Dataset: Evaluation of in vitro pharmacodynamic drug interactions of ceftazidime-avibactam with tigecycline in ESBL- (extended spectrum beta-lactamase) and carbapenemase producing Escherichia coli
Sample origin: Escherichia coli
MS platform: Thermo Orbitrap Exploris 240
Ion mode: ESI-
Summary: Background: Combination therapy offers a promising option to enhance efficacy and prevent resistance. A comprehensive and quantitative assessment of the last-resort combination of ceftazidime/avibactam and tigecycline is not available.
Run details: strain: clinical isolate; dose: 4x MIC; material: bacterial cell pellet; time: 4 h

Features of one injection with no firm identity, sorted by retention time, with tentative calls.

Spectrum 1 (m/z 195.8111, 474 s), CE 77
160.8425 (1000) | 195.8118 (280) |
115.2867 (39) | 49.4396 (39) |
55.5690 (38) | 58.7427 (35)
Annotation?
Reads as inorganic or metal-containing ion. A better scan would help confirm this. Confidence 0.76.

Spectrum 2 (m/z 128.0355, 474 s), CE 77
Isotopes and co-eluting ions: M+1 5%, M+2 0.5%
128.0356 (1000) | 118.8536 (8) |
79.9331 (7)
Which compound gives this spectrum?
Composition C5H6NO3-; not identified further. A better scan would help confirm this.

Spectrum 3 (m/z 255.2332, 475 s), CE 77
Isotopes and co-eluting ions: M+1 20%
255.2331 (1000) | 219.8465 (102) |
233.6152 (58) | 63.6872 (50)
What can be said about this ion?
Tentative composition C16H31O2-. A better scan would help confirm this.

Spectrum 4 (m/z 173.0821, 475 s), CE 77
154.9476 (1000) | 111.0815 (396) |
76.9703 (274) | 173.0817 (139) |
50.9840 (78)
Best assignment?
Likely formula C8H14O4 ([M-H]-, ion C8H13O4-). The spectrum may be mixed.

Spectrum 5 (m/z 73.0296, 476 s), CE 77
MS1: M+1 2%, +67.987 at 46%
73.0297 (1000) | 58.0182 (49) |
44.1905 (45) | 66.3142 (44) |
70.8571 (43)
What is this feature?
Composition C3H5O2-; not identified further. A better scan would help confirm this.

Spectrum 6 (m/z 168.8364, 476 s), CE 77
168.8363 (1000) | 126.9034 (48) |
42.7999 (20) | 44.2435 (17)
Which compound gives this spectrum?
Reads as inorganic or metal-containing ion. A better scan would help confirm this. Confidence 0.77.

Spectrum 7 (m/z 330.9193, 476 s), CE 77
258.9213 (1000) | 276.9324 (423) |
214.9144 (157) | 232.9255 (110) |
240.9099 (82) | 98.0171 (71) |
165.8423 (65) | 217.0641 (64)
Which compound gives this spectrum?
Reads as inorganic or metal-containing ion. Confidence 0.80.

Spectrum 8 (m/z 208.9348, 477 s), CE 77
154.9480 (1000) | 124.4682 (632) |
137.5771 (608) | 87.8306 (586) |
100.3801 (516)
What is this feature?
Tentative composition C2H6ClO5S2-. Another ion of the same compound would help confirm this. Much of the strong signal is not assigned to this ion.

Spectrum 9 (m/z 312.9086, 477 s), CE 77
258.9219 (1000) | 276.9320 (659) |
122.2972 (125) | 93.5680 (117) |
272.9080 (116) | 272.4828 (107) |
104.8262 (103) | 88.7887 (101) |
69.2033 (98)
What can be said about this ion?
Reads as inorganic or metal-containing ion. A better scan would help confirm this. Confidence 0.78.

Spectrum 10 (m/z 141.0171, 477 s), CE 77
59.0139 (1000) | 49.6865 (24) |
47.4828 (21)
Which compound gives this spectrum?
Likely formula C3H6O2 ([M-H+HCOONa]-, ion C4H6NaO4-). Another ion of the same compound would help confirm this. Confidence 0.74.
Peak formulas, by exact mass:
59.0139: C2H3O2-

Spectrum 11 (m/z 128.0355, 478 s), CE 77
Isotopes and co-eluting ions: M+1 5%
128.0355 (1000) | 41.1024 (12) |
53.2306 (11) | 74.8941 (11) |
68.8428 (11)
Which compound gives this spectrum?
Composition C5H6NO3-; not identified further. A better scan would help confirm this.

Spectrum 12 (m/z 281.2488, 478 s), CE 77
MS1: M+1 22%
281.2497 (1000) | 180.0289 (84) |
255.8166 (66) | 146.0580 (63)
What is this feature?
Composition C18H33O2-; not identified further.

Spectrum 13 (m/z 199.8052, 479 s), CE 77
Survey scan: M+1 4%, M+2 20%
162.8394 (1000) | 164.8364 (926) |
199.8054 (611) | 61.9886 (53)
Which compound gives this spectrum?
Reads as inorganic or metal-containing ion. A better scan would help confirm this. Confidence 0.78.

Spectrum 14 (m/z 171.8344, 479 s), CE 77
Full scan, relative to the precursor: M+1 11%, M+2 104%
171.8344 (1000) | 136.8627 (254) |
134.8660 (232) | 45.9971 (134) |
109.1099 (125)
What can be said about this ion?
Reads as inorganic or metal-containing ion. A better scan would help confirm this. Confidence 0.78.

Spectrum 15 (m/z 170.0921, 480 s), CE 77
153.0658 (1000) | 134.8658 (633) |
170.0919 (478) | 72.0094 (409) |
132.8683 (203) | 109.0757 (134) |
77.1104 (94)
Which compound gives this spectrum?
Neutral losses: NH3 to 153.0658.

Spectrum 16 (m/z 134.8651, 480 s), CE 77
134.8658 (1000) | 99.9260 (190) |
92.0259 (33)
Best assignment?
Reads as inorganic or metal-containing ion. A better scan would help confirm this. Confidence 0.78. The spectrum may be mixed.

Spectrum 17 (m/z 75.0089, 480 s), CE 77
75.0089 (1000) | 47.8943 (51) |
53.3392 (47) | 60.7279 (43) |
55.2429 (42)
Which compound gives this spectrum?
Composition C2H3O3-; not identified further. A better scan would help confirm this.

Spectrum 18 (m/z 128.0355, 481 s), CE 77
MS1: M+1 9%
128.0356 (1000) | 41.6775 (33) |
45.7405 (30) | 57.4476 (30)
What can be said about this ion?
Composition C5H6NO3-; not identified further. A better scan would help confirm this.

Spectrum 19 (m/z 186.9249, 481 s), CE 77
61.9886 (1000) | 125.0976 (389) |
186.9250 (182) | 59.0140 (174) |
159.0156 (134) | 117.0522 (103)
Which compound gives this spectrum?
Not annotated. The spectrum may be mixed.

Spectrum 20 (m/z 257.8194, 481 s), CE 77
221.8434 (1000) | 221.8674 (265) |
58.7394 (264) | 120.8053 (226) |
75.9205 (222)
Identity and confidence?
Reads as inorganic or metal-containing ion. A better scan would help confirm this. Confidence 0.78.

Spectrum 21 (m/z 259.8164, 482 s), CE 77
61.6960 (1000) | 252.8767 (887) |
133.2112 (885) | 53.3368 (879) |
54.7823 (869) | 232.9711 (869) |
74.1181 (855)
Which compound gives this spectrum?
Reads as inorganic or metal-containing ion. A better scan would help confirm this. Confidence 0.78.

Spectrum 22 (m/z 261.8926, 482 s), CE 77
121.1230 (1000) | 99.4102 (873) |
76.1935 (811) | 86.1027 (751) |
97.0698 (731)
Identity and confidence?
Reads as inorganic or metal-containing ion. A better scan would help confirm this. Confidence 0.78.
